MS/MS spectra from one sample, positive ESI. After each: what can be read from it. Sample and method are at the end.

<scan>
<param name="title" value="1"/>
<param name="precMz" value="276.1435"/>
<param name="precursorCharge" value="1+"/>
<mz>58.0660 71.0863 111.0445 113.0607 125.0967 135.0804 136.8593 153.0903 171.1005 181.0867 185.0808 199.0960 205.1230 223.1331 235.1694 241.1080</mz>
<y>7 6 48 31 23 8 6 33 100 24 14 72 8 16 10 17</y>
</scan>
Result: C12H22NO6+; most likely C12H18O6 as [M+NH4]+. No structure assigned. Eluted at 529 s. Collision energy 30.

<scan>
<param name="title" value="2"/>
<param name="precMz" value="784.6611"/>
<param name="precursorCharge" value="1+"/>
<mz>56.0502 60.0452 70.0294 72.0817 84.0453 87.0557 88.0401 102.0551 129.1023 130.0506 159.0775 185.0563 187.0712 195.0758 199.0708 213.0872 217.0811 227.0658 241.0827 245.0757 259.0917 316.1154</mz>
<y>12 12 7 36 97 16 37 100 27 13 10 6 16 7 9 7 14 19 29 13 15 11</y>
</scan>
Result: Small ions: 159.0775 C6H11N2O3+, 130.0506 C5H8NO3+, 102.0551 C4H8NO2+, 88.0401 C3H6NO2+, 87.0557 C3H7N2O+, 70.0294 C3H4NO+, 60.0452 C2H6NO+, 56.0502 C3H6N+. The spectrum may be mixed. Eluted at 494 s. Collision energy 30.

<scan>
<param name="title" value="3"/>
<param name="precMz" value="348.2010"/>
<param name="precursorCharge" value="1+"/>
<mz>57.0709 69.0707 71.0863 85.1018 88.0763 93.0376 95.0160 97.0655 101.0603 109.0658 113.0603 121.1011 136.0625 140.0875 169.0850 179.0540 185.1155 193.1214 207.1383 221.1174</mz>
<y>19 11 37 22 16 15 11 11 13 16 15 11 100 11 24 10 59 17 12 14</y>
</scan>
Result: Tentative composition C16H30NO7+. This spectrum alone may not be enough to confirm it. Eluted at 641 s. Collision energy 30.

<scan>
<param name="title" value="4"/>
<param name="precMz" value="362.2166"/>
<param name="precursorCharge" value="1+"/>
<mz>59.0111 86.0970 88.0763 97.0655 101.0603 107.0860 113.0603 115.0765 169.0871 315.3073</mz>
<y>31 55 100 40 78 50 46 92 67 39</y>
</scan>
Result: Tentative composition C17H32NO7+. A better scan would help confirm this. Confidence 0.69. Eluted at 524 s. Collision energy 30.
Peak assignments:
86.0970 = C5H12N+
88.0763 = C4H10NO+
97.0655 = C6H9O+
101.0603 = C5H9O2+
107.0860 = C8H11+
113.0603 = C6H9O2+
115.0765 = C6H11O2+
169.0871 = C9H13O3+

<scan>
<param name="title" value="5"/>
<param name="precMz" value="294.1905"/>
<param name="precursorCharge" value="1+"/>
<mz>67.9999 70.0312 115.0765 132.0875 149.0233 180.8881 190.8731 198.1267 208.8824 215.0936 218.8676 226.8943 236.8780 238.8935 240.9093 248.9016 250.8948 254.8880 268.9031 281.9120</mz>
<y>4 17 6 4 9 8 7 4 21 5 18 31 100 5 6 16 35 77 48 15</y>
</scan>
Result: Reads as inorganic or metal-containing ion. Confidence 0.80. The spectrum may be mixed. Eluted at 415 s. Collision energy 30.

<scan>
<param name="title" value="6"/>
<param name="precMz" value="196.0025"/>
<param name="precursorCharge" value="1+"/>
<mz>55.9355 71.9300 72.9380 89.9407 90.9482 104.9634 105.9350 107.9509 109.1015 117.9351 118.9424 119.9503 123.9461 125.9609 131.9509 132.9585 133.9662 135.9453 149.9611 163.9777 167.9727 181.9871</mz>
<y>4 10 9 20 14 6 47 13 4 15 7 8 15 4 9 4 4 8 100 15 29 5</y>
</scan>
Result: Reads as inorganic or metal-containing ion. Confidence 0.80. Eluted at 644 s. Collision energy 30.

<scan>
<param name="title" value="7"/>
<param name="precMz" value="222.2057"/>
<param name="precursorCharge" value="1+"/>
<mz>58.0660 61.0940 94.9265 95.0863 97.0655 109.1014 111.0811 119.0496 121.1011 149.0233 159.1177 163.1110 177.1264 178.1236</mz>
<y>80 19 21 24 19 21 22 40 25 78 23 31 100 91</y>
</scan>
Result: No annotation. Eluted at 641 s. Collision energy 30.

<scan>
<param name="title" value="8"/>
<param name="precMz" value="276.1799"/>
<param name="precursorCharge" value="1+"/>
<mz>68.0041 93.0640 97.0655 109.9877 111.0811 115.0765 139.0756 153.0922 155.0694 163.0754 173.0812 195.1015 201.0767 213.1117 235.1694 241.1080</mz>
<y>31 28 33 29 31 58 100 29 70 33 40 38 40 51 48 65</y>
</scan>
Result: Tentative composition C13H26NO5+. Eluted at 393 s. Collision energy 30.

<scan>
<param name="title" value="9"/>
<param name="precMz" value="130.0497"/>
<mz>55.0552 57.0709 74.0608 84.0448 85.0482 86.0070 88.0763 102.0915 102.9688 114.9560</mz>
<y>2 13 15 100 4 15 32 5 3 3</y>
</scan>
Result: Composition C5H8NO3+; not identified further. Class: Carboxylic acids and derivatives. Confidence 0.99. Eluted at 611 s. Collision energy 30.
Chance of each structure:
glutamic acid, NC(CCC(=O)O)C(=O)O as [M+H-H2O]+: 0.30
Pyroglutamic acid, O=C1CCC(C(=O)O)N1 as [M+H]+: 0.13
4-hydroxy-2,3-dihydro-1H-pyrrole-2-carboxylic acid, O=C(O)C1CC(O)=CN1 as [M+H]+: 0.10
3,4-dihydro-2H-1,4-oxazine-3-carboxylic acid, O=C(O)C1COC=CN1 as [M+H]+: 0.07
none of these: 0.40
Peak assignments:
74.0608 = C3H8NO+ (loss of C2O2)
84.0448 = C4H6NO+ (loss of CH2O2)

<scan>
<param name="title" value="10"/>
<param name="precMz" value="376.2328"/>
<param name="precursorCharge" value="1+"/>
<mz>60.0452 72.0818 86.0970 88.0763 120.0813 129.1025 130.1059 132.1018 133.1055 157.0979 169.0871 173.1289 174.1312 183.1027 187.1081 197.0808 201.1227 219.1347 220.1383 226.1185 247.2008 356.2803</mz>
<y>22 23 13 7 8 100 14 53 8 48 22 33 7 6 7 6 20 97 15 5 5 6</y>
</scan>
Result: Small ions: 173.1289 C8H17N2O2+, 169.0871 C9H13O3+, 157.0979 C7H13N2O2+, 129.1025 C6H13N2O+, 120.0813 C8H10N+, 88.0763 C4H10NO+, 86.0970 C5H12N+, 60.0452 C2H6NO+. Eluted at 471 s. Collision energy 30.

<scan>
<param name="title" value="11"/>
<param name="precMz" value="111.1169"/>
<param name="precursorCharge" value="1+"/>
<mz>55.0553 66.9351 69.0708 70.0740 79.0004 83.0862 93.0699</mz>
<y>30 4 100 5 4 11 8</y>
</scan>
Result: Composition C8H15+; not identified further. A better scan would help confirm this. Confidence 0.98. Eluted at 488 s. Collision energy 30.
Peak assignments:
55.0553 = C4H7+ (loss of C4H8)
69.0708 = C5H9+ (loss of C3H6)
83.0862 = C6H11+ (loss of C2H4)

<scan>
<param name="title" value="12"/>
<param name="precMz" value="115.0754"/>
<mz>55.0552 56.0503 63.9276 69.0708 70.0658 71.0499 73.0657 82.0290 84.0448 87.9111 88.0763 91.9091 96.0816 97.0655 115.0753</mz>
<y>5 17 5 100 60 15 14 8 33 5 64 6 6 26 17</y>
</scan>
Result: Neutral losses: H2O to 97.0655, C2H2O to 73.0657, CH2O2 to 69.0708. Small ions: 97.0655 C6H9O+, 84.0448 C4H6NO+, 71.0499 C4H7O+, 70.0658 C4H8N+, 56.0503 C3H6N+. Eluted at 444 s. Collision energy 30.

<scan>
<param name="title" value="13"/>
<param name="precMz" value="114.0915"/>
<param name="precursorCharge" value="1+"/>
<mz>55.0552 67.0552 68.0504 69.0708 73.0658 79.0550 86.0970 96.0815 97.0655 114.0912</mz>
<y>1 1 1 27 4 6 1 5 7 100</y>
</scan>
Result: [M+H]+ of C6H11NO, probably Caprolactam, OC1=NCCCCC1. Confidence 0.70. Eluted at 361 s. Collision energy 30.
Chance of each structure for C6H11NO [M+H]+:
Caprolactam, OC1=NCCCCC1: 0.70
Cyclohexanone oxime, ON=C1CCCCC1: 0.07
none of these: 0.23
Peak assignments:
69.0708 = C5H9+ (loss of CH3NO)
73.0658 = C4H9O+ (loss of C2H3N)
79.0550 = C6H7+ (loss of H2O + NH3)
96.0815 = C6H10N+ (loss of H2O)
97.0655 = C6H9O+ (loss of NH3)
114.0912 = C6H12NO+ precursor

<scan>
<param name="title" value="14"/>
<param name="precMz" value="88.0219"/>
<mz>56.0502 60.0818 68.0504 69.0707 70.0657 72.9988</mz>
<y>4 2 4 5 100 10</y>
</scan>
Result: No annotation. Eluted at 405 s. Collision energy 30.

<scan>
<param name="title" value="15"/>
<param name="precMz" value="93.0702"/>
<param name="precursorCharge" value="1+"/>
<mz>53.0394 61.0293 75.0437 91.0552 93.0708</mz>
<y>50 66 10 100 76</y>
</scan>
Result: Tentative composition C7H9+. Eluted at 587 s. Collision energy 30.

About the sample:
Organism: Homo sapiens
MS platform: Agilent 6545 QTOF
Preparation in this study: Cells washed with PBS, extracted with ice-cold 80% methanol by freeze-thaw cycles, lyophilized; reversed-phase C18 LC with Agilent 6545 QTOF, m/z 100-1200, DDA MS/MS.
Extract: 80% methanol
Material: breast cancer cells
Genotype: KDM2B knockdown (shKDM2B)
Strain: MDA-MB-231
This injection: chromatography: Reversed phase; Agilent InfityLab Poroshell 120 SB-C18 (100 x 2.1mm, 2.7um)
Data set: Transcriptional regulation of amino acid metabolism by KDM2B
